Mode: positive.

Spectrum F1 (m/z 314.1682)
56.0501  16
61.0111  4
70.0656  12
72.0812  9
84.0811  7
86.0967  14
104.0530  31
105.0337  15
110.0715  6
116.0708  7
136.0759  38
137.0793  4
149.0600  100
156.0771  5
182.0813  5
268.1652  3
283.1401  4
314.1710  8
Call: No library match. No confident formula. Fragments with one fitting formula: 116.0708 C5H10NO2+, 86.0967 C5H12N+, 72.0812 C4H10N+, 70.0656 C4H8N+, 56.0501 C3H6N+. RT = 62 s

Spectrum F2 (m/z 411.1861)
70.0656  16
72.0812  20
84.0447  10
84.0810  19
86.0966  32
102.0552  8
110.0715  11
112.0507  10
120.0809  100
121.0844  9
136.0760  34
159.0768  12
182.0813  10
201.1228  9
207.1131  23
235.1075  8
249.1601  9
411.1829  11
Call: Tentative composition C16H28N4NaO7+. Another ion of the same compound would help confirm this. RT = 80 s

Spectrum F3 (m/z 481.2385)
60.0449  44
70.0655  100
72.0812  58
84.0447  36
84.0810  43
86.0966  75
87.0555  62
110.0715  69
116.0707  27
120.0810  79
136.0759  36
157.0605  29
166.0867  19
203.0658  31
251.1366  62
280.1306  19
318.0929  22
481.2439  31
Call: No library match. No confident formula. Fragments with one fitting formula: 87.0555 C3H7N2O+, 86.0966 C5H12N+, 72.0812 C4H10N+, 70.0655 C4H8N+, 60.0449 C2H6NO+. Commonly read as 86.0966 (leucine or isoleucine immonium), 70.0655 (proline immonium), though other structures fit. RT = 82 s

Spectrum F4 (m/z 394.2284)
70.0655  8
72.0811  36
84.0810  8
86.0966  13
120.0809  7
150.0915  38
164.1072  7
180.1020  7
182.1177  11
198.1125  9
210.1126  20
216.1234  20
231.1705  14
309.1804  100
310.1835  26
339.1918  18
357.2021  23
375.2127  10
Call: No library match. No confident formula. Fragments with one fitting formula: 86.0966 C5H12N+, 84.0810 C5H10N+, 72.0811 C4H10N+, 70.0655 C4H8N+. RT = 84 s

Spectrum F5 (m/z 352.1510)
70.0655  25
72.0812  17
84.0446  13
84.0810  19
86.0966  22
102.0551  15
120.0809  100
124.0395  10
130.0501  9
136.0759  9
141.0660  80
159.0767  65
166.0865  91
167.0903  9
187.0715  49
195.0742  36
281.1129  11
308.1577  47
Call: Fragments: 187.0715 C7H11N2O4+, 166.0865 C9H12NO2+, 159.0767 C6H11N2O3+, 141.0660 C6H9N2O2+, 86.0966 C5H12N+, 70.0655 C4H8N+. Tentatively Gly-Glu-Phe, NCC(=O)NC(CCC(=O)O)C(=O)NC(Cc1ccccc1)C(=O)O or a related isomer (C16H21N3O6, [M+H]+). RT = 91 s.
Ranked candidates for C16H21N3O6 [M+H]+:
- Gly-Glu-Phe, NCC(=O)NC(CCC(=O)O)C(=O)NC(Cc1ccccc1)C(=O)O (64%)
- Glu-Gly-Phe, NC(CCC(=O)O)C(=O)NCC(=O)NC(Cc1ccccc1)C(=O)O (4%)
- something else (32%)

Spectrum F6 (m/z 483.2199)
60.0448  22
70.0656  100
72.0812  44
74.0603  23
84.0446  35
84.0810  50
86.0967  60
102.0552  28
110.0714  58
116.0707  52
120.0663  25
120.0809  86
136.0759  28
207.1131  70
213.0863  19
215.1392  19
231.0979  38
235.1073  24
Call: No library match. No confident formula. Fragments with one fitting formula: 116.0707 C5H10NO2+, 86.0967 C5H12N+, 84.0810 C5H10N+, 72.0812 C4H10N+, 70.0656 C4H8N+. Commonly read as 86.0967 (leucine or isoleucine immonium), 84.0810 (lysine or pipecolate immonium), 70.0656 (proline immonium), though other structures fit. RT = 93 s

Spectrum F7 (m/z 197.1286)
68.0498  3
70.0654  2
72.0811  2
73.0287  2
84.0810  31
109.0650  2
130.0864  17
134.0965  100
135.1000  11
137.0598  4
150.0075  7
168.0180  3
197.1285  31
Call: Peaks explained: 137.0598 C8H9O2+, 134.0965 C9H12N+, 130.0864 C6H12NO2+, 84.0810 C5H10N+. Tentatively alpha-Amino-1H-pyrrole-1-hexanoic acid, NC(CCCCn1cccc1)C(=O)O (C10H16N2O2, [M+H]+). RT = 95 s.
Ranked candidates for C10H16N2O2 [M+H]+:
- alpha-Amino-1H-pyrrole-1-hexanoic acid, NC(CCCCn1cccc1)C(=O)O (61%)
- Amyclenomycin, NC1C=CC(CCC(N)C(=O)O)C=C1 (6%)
- something else (33%)

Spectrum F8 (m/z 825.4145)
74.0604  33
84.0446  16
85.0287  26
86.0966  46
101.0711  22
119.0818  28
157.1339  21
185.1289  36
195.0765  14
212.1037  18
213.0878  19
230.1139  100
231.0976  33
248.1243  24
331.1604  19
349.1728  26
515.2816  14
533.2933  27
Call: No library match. No confident formula. Fragments with one fitting formula: 119.0818 C4H11N2O2+, 101.0711 C4H9N2O+, 86.0966 C5H12N+, 85.0287 C4H5O2+, 74.0604 C3H8NO+. Commonly read as 86.0966 (leucine or isoleucine immonium), though other structures fit. RT = 95 s

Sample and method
Sample origin: Mus musculus
Acquired on: QExactive
Preparation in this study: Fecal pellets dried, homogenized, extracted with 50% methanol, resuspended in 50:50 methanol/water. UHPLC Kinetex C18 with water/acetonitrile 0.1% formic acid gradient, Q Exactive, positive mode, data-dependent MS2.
Study design: Male DBA/2J mice were treated chronically with paroxetine, an SSRI antidepressant, or vehicle for two weeks. Fecal pellets were collected after 1 and 2 weeks to test how the drug changes the fecal metabolome, especially bile acids.
Material: feces
Strain: DBA/2J
Time: 1 week
Study: Mouse Paroxetine administration
MassIVE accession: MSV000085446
